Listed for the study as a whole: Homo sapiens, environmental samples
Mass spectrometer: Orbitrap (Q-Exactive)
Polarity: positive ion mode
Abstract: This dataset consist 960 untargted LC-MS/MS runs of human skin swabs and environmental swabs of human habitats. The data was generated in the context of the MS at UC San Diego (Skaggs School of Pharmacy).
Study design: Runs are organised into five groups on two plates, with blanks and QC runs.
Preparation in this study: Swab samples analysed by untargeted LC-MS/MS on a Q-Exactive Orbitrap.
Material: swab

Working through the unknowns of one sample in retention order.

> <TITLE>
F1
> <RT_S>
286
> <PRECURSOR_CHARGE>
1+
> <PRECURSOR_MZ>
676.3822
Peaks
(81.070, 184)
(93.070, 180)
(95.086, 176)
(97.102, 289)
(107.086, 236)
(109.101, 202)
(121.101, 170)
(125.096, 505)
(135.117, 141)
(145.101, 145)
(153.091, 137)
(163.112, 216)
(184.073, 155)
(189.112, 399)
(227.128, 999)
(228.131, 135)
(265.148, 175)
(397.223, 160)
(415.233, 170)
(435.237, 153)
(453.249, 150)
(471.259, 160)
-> By mass alone: 145.101 C11H13+, 135.117 C10H15+, 121.101 C9H13+, 109.101 C8H13+, 107.086 C8H11+, 97.102 C7H13+, 95.086 C7H11+, 93.070 C7H9+, 81.070 C6H9+.

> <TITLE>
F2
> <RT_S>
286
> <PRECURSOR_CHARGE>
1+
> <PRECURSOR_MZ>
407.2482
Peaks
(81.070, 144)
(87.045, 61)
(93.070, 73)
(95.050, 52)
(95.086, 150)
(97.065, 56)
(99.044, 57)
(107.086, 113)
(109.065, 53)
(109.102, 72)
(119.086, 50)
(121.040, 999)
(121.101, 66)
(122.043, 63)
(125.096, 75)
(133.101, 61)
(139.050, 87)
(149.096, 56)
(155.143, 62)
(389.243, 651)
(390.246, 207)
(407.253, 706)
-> By mass alone: 139.050 C6H7N2O2+, 133.101 C10H13+, 121.101 C9H13+, 109.102 C8H13+, 109.065 C7H9O+, 107.086 C8H11+, 99.044 C5H7O2+, 97.065 C6H9O+, 95.086 C7H11+, 95.050 C6H7O+, 93.070 C7H9+, 87.045 C4H7O2+, 81.070 C6H9+.

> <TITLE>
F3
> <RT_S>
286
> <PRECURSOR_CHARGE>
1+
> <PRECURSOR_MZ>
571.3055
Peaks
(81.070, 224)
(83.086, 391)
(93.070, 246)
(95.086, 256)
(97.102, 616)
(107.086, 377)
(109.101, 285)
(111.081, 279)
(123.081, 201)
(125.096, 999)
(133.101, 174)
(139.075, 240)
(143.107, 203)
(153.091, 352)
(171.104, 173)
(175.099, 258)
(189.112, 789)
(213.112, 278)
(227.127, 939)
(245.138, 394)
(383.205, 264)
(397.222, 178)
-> Tentative formulas, best first: C28H47N2O8S+ (score 0.09, explains 100%). By mass alone: 133.101 C10H13+, 111.081 C7H11O+, 109.101 C8H13+, 107.086 C8H11+, 97.102 C7H13+, 95.086 C7H11+, 93.070 C7H9+, 83.086 C6H11+, 81.070 C6H9+.

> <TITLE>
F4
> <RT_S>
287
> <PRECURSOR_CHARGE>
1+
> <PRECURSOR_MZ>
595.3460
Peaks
(81.071, 106) <C6H9+>
(93.070, 101) <C7H9+>
(95.086, 125) <C7H11+>
(97.102, 157) <C7H13+>
(99.044, 81) <C5H7O2+>
(107.086, 156) <C8H11+>
(109.065, 84) <C7H9O+>
(109.101, 130) <C8H13+>
(121.101, 73) <C9H13+>
(125.096, 306)
(133.101, 92) <C10H13+>
(135.080, 88)
(149.096, 77) <C10H13O+>
(183.101, 93) <C10H15O3+>
(189.112, 150) <C9H17O4+>
(211.094, 175) <C9H16NaO4+>
(227.127, 193) <C12H19O4+>
(351.214, 127) <C18H32NaO5+>
(407.244, 86) <C23H35O6+>
(409.219, 221) <C20H34NaO7+>
(437.210, 107)
(595.347, 999) <C30H52NaO10+ (precursor)>
-> Ion formula probably C30H52NaO10+.

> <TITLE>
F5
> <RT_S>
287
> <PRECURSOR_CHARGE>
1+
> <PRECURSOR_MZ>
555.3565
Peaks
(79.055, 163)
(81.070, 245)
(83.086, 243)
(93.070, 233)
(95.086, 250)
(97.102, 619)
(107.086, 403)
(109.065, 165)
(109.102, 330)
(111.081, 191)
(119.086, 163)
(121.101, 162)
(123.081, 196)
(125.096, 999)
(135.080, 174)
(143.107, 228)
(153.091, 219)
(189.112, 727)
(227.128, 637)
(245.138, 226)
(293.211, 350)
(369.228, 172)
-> By mass alone: 121.101 C9H13+, 119.086 C9H11+, 111.081 C7H11O+, 109.102 C8H13+, 109.065 C7H9O+, 107.086 C8H11+, 97.102 C7H13+, 95.086 C7H11+, 93.070 C7H9+, 83.086 C6H11+, 81.070 C6H9+, 79.055 C6H7+.

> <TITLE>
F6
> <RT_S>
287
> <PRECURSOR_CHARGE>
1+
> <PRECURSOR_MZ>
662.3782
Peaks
(81.070, 183) <C6H9+>
(83.086, 224) <C6H11+>
(93.070, 184) <C7H9+>
(95.086, 225) <C7H11+>
(97.102, 274) <C7H13+>
(107.086, 276) <C8H11+>
(109.102, 243) <C8H13+>
(111.081, 146) <C7H11O+>
(123.081, 152)
(125.096, 502)
(133.101, 162) <C10H13+>
(149.096, 164) <C10H13O+>
(163.112, 144) <C11H15O+>
(167.107, 177) <C10H15O2+>
(189.112, 391) <C9H17O4+>
(199.172, 199)
(213.112, 309) <C11H17O4+>
(227.128, 999) <C12H19O4+>
(245.142, 147) <C15H19NO2+•>
(401.225, 174)
(439.232, 162) <C23H35O8+>
(609.325, 160)
-> Ion formula probably C32H56NO13+. This scan alone may not settle the call. (p = 0.74)

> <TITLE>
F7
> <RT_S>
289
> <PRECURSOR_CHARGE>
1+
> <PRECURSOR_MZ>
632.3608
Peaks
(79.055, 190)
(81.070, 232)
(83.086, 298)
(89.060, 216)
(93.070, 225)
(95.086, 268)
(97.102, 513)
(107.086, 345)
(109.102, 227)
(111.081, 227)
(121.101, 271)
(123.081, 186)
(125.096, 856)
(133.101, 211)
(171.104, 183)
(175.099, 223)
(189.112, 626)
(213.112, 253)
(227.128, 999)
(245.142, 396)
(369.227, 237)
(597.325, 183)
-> Tentative formulas, best first: C31H54NO12+ (score 0.12, explains 100%); C35H54NO7S+ (score 0.11, explains 100%). Losses from the precursor: H2O + NH3 to 597.325. By mass alone: 133.101 C10H13+, 121.101 C9H13+, 111.081 C7H11O+, 109.102 C8H13+, 107.086 C8H11+, 97.102 C7H13+, 95.086 C7H11+, 93.070 C7H9+, 89.060 C4H9O2+, 83.086 C6H11+, 81.070 C6H9+, 79.055 C6H7+.

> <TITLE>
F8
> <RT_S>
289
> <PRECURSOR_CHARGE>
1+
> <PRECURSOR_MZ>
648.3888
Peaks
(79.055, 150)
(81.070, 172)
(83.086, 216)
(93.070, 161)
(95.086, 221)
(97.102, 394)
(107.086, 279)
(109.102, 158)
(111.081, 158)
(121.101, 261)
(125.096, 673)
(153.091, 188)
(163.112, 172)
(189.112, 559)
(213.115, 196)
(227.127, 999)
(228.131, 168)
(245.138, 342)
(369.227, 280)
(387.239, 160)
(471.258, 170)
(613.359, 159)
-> By mass alone: 121.101 C9H13+, 111.081 C7H11O+, 109.102 C8H13+, 107.086 C8H11+, 97.102 C7H13+, 95.086 C7H11+, 93.070 C7H9+, 83.086 C6H11+, 81.070 C6H9+, 79.055 C6H7+.

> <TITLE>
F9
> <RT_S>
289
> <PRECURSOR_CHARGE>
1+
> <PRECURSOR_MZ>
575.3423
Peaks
(79.055, 89) <C6H7+>
(83.086, 169) <C6H11+>
(97.102, 621) <C7H13+>
(107.086, 191) <C8H11+>
(125.096, 999)
(143.107, 128) <C8H15O2+>
(153.091, 151) <C9H13O2+>
(171.101, 242) <C9H15O3+>
(189.112, 979) <C9H17O4+>
(190.115, 103)
(227.128, 904) <C12H19O4+>
(228.131, 133)
(245.138, 238) <C12H21O5+>
(369.227, 410) <C20H33O6+>
(370.230, 105)
(387.237, 527) <C20H35O7+>
(388.241, 134)
(397.222, 118) <C21H33O7+>
(415.232, 304) <C21H35O8+>
(539.321, 226) <C29H47O9+ (loss of 2 H2O)>
(540.325, 97)
(557.332, 156) <C29H49O10+ (loss of H2O)>
-> Ion formula probably C29H51O11+.

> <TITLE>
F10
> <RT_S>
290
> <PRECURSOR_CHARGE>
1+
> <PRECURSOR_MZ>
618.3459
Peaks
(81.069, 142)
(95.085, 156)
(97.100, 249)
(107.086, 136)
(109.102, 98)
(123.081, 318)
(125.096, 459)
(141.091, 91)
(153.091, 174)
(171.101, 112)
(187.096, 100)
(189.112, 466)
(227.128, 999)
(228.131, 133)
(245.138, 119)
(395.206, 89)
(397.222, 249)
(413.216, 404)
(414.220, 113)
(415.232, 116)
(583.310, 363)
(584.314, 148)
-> Losses from the precursor: H2O + NH3 to 583.310. By mass alone: 109.102 C8H13+, 107.086 C8H11+, 81.069 C6H9+.

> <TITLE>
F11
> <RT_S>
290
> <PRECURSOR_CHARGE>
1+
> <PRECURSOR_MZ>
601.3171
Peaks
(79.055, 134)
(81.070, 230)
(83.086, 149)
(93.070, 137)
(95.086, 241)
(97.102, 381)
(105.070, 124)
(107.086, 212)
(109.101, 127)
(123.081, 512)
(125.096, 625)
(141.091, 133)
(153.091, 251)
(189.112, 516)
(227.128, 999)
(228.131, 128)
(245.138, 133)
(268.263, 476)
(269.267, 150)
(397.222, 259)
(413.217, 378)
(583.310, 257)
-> By mass alone: 109.101 C8H13+, 107.086 C8H11+, 105.070 C8H9+, 97.102 C7H13+, 95.086 C7H11+, 93.070 C7H9+, 83.086 C6H11+, 81.070 C6H9+, 79.055 C6H7+.

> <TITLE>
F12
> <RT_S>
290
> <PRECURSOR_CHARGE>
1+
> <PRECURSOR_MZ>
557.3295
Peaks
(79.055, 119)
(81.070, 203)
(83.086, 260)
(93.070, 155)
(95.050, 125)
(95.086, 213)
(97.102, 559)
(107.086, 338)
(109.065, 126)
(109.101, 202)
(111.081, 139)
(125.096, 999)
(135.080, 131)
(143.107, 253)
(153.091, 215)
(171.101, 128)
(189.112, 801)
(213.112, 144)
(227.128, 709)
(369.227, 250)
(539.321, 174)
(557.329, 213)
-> Tentative formulas, best first: C29H49O10+ (score 0.42, explains 100%). Losses from the precursor: H2O to 539.321. By mass alone: 111.081 C7H11O+, 109.101 C8H13+, 109.065 C7H9O+, 107.086 C8H11+, 97.102 C7H13+, 95.086 C7H11+, 95.050 C6H7O+, 93.070 C7H9+, 83.086 C6H11+, 81.070 C6H9+, 79.055 C6H7+.

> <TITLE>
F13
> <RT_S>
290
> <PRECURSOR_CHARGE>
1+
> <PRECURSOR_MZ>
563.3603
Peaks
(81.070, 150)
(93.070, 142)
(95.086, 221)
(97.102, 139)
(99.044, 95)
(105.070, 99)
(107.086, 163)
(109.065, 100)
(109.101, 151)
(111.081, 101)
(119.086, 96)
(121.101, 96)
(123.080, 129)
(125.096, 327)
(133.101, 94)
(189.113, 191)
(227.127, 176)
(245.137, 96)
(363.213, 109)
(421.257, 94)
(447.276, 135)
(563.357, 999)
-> By mass alone: 133.101 C10H13+, 121.101 C9H13+, 119.086 C9H11+, 111.081 C7H11O+, 109.101 C8H13+, 109.065 C7H9O+, 107.086 C8H11+, 105.070 C8H9+, 99.044 C5H7O2+, 97.102 C7H13+, 95.086 C7H11+, 93.070 C7H9+, 81.070 C6H9+.

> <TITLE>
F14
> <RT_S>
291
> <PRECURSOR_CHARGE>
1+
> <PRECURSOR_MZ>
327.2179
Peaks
(81.070, 271) <C6H9+>
(83.050, 272) <C5H7O+>
(83.086, 306) <C6H11+>
(93.070, 278) <C7H9+>
(95.086, 281) <C7H11+>
(97.065, 117) <C6H9O+>
(97.102, 191) <C7H13+>
(99.044, 274) <C5H7O2+>
(101.060, 945) <C5H9O2+>
(107.086, 301) <C8H11+>
(109.101, 226) <C8H13+>
(111.044, 999) <C6H7O2+>
(111.081, 198) <C7H11O+>
(121.101, 216) <C9H13+>
(123.081, 112)
(125.096, 190)
(129.055, 616) <C6H9O3+>
(135.117, 115) <C10H15+>
(139.112, 125) <C9H15O+>
(147.065, 330) <C6H11O4+>
(163.148, 382) <C12H19+>
(181.159, 299) <C12H21O+>
-> Ion formula probably C18H31O5+. (p = 0.85)

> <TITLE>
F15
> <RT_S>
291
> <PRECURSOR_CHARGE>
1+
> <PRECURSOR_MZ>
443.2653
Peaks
(81.070, 396) <C6H9+>
(83.086, 277) <C6H11+>
(91.055, 215) <C7H7+>
(93.070, 399) <C7H9+>
(95.050, 217) <C6H7O+>
(95.086, 375) <C7H11+>
(97.102, 701) <C7H13+>
(99.044, 407) <C5H7O2+>
(107.086, 566) <C8H11+>
(109.065, 212) <C7H9O+>
(109.101, 389) <C8H13+>
(111.081, 222) <C7H11O+>
(119.086, 301) <C9H11+>
(121.101, 248) <C9H13+>
(125.096, 999)
(133.101, 322) <C10H13+>
(135.080, 218)
(153.091, 222) <C9H13O2+>
(189.114, 350)
(211.133, 257) <C12H19O3+>
(217.143, 284) <C11H21O4+>
(227.127, 308) <C12H19O4+>
-> Ion formula probably C23H39O8+. This scan alone may not settle the call. (p = 0.89)

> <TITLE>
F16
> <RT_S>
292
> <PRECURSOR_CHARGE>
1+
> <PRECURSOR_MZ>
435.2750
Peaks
(81.070, 119) <C6H9+>
(93.070, 138) <C7H9+>
(95.050, 96) <C6H7O+>
(95.086, 166) <C7H11+>
(97.102, 100) <C7H13+>
(107.086, 144) <C8H11+>
(109.065, 100) <C7H9O+>
(109.101, 185) <C8H13+>
(111.081, 89) <C7H11O+>
(119.086, 148) <C9H11+>
(121.040, 474)
(121.101, 112) <C9H13+>
(123.081, 87)
(125.096, 163)
(133.101, 83) <C10H13+>
(135.080, 88)
(135.117, 107) <C10H15+>
(163.112, 119) <C11H15O+>
(227.127, 109) <C12H19O4+>
(417.273, 310)
(418.276, 109)
(435.277, 999) <C25H39O6+ (precursor)>
-> Ion formula C25H39O6+; adduct and structure open. This scan alone may not settle the call. (p = 0.94)

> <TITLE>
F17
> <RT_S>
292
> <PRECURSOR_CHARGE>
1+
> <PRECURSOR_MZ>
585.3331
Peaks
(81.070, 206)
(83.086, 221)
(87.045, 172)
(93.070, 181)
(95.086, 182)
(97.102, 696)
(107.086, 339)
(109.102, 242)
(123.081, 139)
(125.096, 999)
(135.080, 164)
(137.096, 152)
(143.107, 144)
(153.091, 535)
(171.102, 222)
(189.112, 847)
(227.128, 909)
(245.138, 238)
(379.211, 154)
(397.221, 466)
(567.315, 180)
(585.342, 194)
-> By mass alone: 109.102 C8H13+, 107.086 C8H11+, 97.102 C7H13+, 95.086 C7H11+, 93.070 C7H9+, 87.045 C4H7O2+, 83.086 C6H11+, 81.070 C6H9+.

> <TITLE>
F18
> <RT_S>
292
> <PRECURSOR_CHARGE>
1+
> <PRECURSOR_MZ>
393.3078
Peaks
(81.070, 67) <C6H9+>
(93.070, 80) <C7H9+>
(95.086, 75) <C7H11+>
(99.044, 58) <C5H7O2+>
(107.086, 85) <C8H11+>
(109.065, 51) <C7H9O+>
(109.101, 55) <C8H13+>
(121.101, 58) <C9H13+>
(123.081, 48)
(125.096, 109)
(126.053, 532) <C4H9NNaO2+>
(127.112, 49) <C8H15O+>
(149.023, 48)
(149.096, 55) <C10H13O+>
(163.111, 49) <C11H15O+>
(268.263, 257) <C17H34NO+>
(269.266, 53)
(290.245, 376) <C17H33NNaO+>
(291.249, 96)
(335.303, 531) <C19H40N2NaO+ (loss of C2H2O2)>
(336.306, 148)
(393.308, 999) <C21H42N2NaO3+ (precursor)>
-> Ion formula probably C21H42N2NaO3+. Another ion of the same compound would help confirm this. (p = 0.63)

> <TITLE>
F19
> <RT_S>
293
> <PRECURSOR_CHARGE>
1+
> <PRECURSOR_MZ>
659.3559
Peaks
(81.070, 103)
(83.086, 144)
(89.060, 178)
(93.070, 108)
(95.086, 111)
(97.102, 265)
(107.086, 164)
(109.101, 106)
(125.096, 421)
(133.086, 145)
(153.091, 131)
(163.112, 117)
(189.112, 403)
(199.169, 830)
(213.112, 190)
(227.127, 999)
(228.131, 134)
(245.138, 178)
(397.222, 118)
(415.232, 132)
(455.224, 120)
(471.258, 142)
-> Tentative formulas, best first: C40H51O8+ (score 0.15, explains 92%). By mass alone: 109.101 C8H13+, 107.086 C8H11+, 97.102 C7H13+, 95.086 C7H11+, 93.070 C7H9+, 89.060 C4H9O2+, 83.086 C6H11+, 81.070 C6H9+.

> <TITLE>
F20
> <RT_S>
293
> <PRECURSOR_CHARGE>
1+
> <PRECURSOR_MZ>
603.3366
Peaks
(79.055, 55) <C6H7+>
(83.086, 105) <C6H11+>
(97.102, 421) <C7H13+>
(107.086, 130) <C8H11+>
(125.096, 666)
(126.099, 66)
(135.080, 69)
(153.091, 251) <C9H13O2+>
(171.101, 193) <C9H15O3+>
(189.112, 606) <C9H17O4+>
(190.115, 65)
(227.128, 999) <C12H19O4+>
(228.131, 143)
(245.138, 119) <C12H21O5+>
(379.211, 104) <C21H31O6+>
(397.222, 424) <C21H33O7+>
(398.225, 117)
(415.232, 441) <C21H35O8+>
(416.236, 119)
(549.305, 77) <C30H45O9+ (loss of 3 H2O)>
(567.316, 121) <C30H47O10+ (loss of 2 H2O)>
(585.326, 83) <C30H49O11+ (loss of H2O)>
-> Ion formula probably C30H51O12+.

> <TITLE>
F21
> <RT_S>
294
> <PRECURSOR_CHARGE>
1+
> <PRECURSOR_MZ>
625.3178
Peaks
(81.070, 18) <C6H9+>
(83.086, 23) <C6H11+>
(93.070, 19) <C7H9+>
(95.086, 19) <C7H11+>
(97.102, 63) <C7H13+>
(107.086, 33) <C8H11+>
(109.101, 19) <C8H13+>
(125.096, 106)
(133.101, 14) <C10H13+>
(135.080, 18)
(153.091, 16) <C9H13O2+>
(171.101, 17) <C9H15O3+>
(189.112, 63) <C9H17O4+>
(211.094, 281) <C9H16NaO4+>
(212.097, 28)
(227.127, 141) <C12H19O4+>
(228.131, 20)
(249.109, 14) <C12H18NaO4+>
(415.233, 13) <C21H35O8+>
(437.214, 293) <C21H34NaO8+>
(438.217, 82)
(625.318, 999) <C30H50NaO12+ (precursor)>
-> Ion formula probably C30H50NaO12+.

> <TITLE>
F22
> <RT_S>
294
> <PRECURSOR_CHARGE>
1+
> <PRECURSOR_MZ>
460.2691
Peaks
(81.070, 43) <C6H9+>
(83.050, 38)
(89.060, 34)
(91.055, 32)
(93.070, 50) <C7H9+>
(95.086, 43) <C7H11+>
(97.065, 34)
(97.102, 37)
(99.044, 46) <C5H7O2+>
(105.070, 32)
(107.086, 106) <C8H11+>
(109.065, 36)
(109.101, 46) <C8H13+>
(119.086, 999) <C9H11+>
(120.089, 101)
(121.101, 37)
(125.096, 89)
(129.055, 32)
(135.080, 260)
(135.117, 33)
(227.127, 59) <C11H16N4Na+>
(415.210, 43) <C23H28N4NaO2+ (loss of C2H7N)>
-> Ion formula probably C25H35N5NaO2+. This scan alone may not settle the call. (p = 0.83)
